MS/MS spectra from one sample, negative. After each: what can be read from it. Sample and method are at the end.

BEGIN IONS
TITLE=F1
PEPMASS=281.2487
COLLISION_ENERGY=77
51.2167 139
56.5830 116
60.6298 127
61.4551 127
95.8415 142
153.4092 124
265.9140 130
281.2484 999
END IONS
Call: Ion formula C18H33O2-; adduct and structure open. This scan alone may not settle the call. Retention 18.1 min.

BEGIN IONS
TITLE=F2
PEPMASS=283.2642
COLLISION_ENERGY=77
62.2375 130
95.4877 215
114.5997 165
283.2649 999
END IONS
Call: Ion formula C18H35O2-; adduct and structure open. This scan alone may not settle the call. Retention 18.1 min.

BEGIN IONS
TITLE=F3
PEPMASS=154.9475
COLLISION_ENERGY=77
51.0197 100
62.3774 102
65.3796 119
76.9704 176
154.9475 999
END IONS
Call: Ion formula probably C2H3O4S2-. This scan alone may not settle the call. The spectrum may be mixed. Retention 18.1 min.

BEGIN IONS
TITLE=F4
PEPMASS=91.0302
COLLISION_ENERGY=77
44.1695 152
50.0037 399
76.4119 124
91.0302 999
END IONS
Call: C5H3N2-; most likely C5H4N2 as [M-H]-. No structure assigned. This scan alone may not settle the call. Confidence 0.91. Retention 18.1 min.
Possible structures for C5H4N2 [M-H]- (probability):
- Pyrrole-2-carbonitrile, N#Cc1ccc[nH]1: 34%
- 1H-pyrrole-3-carbonitrile, N#Cc1cc[nH]c1: 7%
- pent-2-enedinitrile, N#CC=CCC#N: 3%
- other: 56%
Fragment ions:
- 91.0302 C5H3N2- (precursor)
- 50.0037 C3N- (C2H3N lost)

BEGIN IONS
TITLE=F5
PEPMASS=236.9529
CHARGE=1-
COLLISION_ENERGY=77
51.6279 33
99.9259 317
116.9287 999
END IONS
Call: Reads as inorganic or metal-containing ion. This scan alone may not settle the call. Confidence 0.78. Retention 18.1 min.

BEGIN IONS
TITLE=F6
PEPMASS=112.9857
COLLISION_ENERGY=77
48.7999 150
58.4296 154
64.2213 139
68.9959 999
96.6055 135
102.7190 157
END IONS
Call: Likely Trifluoroacetic acid, O=C(O)C(F)(F)F (C2HF3O2, [M-H]-). Class: Carboxylic acids and derivatives. This scan alone may not settle the call. Confidence 0.77. Retention 18.1 min.
Possible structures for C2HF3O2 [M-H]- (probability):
- Trifluoroacetic acid, O=C(O)C(F)(F)F: 77%
- other: 23%
Fragment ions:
- 68.9959 CF3- (CO2 lost)

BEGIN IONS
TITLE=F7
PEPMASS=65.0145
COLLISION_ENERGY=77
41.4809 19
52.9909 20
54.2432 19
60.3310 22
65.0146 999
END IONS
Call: Ion formula probably C3HN2-. This scan alone may not settle the call. Retention 18.1 min.

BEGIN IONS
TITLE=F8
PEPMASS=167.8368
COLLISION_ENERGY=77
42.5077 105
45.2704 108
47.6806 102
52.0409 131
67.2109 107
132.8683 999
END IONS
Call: Reads as inorganic or metal-containing ion. This scan alone may not settle the call. Confidence 0.78. Retention 18.0 min.

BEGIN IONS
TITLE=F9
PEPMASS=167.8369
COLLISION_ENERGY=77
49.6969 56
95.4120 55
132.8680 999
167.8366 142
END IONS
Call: Reads as inorganic or metal-containing ion. This scan alone may not settle the call. Confidence 0.78. Retention 18.1 min.

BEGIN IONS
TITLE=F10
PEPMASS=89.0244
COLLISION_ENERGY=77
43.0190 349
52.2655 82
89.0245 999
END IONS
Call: Ion formula C3H5O3-; adduct and structure open. This scan alone may not settle the call. Confidence 0.98. Retention 18.1 min.
Fragment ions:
- 89.0245 C3H5O3- (precursor)
- 43.0190 C2H3O- (CH2O2 lost)

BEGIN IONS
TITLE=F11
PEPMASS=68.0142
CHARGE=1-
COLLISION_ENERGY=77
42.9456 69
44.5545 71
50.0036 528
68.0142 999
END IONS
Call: C3H2NO-; most likely C3H3NO as [M-H]-. No structure assigned. This scan alone may not settle the call. Confidence 0.83. Retention 18.1 min.
Fragment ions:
- 68.0142 C3H2NO- (precursor)
- 50.0036 C3N- (H2O lost)

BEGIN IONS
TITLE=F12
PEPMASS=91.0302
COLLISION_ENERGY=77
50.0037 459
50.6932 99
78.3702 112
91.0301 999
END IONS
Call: C5H3N2-; most likely C5H4N2 as [M-H]-. No structure assigned. This scan alone may not settle the call. Confidence 0.88. Retention 18.1 min.
Possible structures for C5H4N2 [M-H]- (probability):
- Pyrrole-2-carbonitrile, N#Cc1ccc[nH]1: 39%
- 1H-pyrrole-3-carbonitrile, N#Cc1cc[nH]c1: 9%
- 4-isocyanobuta-1,3-dien-1-imine, [C-]#[N+]C=CC=C=N: 3%
- other: 49%
Fragment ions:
- 91.0301 C5H3N2- (precursor)
- 50.0037 C3N- (C2H3N lost)

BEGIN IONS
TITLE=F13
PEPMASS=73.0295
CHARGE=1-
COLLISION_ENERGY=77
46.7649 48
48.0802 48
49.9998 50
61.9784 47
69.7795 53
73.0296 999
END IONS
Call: Ion formula C3H5O2-; adduct and structure open. This scan alone may not settle the call. Retention 18.1 min.

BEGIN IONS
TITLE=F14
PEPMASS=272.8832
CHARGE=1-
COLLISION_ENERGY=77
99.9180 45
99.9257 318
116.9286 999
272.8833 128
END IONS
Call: Reads as inorganic or metal-containing ion. This scan alone may not settle the call. Confidence 0.78. Retention 18.1 min.

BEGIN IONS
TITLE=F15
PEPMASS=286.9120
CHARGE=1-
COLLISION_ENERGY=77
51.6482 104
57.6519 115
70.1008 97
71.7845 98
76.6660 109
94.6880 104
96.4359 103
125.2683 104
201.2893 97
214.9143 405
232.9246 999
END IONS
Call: Reads as inorganic or metal-containing ion. This scan alone may not settle the call. Confidence 0.78. Retention 18.1 min.

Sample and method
Organism: Escherichia coli
Acquired on: Thermo Orbitrap Exploris 240
Treatment: untreated growth control
Material: bacterial cell pellet
Time: 4 h
Strain: clinical isolate
Project: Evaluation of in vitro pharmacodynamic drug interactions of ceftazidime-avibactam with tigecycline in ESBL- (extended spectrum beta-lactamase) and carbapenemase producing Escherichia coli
